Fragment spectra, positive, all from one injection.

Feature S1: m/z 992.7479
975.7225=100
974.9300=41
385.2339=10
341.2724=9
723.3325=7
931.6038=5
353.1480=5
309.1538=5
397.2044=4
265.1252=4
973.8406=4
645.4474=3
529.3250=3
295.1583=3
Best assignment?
Ion C50H106NO17+, likely [M+NH4]+ of C50H102O17; structure open. A better scan would help confirm this. Confidence 0.83. It comes off at 11.3 min.
Candidates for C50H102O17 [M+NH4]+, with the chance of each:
- 0.40 CCCCCCCCCCCCCCCCCCOCCOCCOCCOCCOCCOCCOCCOCCOCCOCCOCCOCCOCCOCCOCCOCCO
- 0.04 CC(C)CCCCCCCCCCCCCCCOCCOCCOCCOCCOCCOCCOCCOCCOCCOCCOCCOCCOCCOCCOCCOCCO
- 0.56 something else
Fragment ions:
- m/z 975.7225 C50H103O17+ (loss of NH3)

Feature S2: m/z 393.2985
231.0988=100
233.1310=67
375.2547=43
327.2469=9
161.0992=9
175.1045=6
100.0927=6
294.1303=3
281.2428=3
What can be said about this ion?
Ion formula C22H42NaO4+; adduct and structure open. This ion alone may not settle the call. Some main peaks are unassigned, so the spectrum may be mixed. It comes off at 11.2 min.

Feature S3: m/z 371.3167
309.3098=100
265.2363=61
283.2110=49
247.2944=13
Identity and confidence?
Ion formula C22H43O4+; adduct and structure open. A better scan would help confirm this. Some main peaks are unassigned, so the spectrum may be mixed. It comes off at 11.3 min.

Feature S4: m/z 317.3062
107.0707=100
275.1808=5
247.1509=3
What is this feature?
Ion formula probably C19H41O3+. Confidence 0.74. It comes off at 11.3 min.
Fragment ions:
- m/z 107.0707 C4H11O3+

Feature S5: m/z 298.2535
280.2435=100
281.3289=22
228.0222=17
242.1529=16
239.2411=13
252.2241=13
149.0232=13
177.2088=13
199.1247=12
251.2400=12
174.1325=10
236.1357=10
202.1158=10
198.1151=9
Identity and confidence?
Ion formula probably C21H32N+. A better scan would help confirm this. It comes off at 11.3 min.

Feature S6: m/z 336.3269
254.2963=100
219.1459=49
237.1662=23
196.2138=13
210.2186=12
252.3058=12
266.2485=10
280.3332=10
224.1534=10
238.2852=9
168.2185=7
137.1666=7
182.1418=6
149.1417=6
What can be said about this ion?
Ion formula C22H42NO+; adduct and structure open. A better scan would help confirm this. Some main peaks are unassigned, so the spectrum may be mixed. It comes off at 11.2 min.

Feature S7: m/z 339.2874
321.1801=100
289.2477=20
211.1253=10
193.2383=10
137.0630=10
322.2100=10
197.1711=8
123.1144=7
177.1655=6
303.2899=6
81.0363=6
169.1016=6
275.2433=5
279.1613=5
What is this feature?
Ion formula probably C19H40NaO3+. This ion alone may not settle the call. Some main peaks are unassigned, so the spectrum may be mixed. It comes off at 11.2 min.

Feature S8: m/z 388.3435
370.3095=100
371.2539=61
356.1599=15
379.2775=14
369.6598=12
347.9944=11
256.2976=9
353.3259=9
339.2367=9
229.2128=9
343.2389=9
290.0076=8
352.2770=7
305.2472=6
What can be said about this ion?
Ion formula probably C22H46NO4+. Some main peaks are unassigned, so the spectrum may be mixed. It comes off at 11.0 min.

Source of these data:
Species: Homo sapiens
Mass spectrometer: LTQ Orbitrap Velos
Treatment: SARS-CoV-2 infection (USA-WA1/2020)
Strain: HEK293T-ACE2
Material: cells
Time: 24 h
Study: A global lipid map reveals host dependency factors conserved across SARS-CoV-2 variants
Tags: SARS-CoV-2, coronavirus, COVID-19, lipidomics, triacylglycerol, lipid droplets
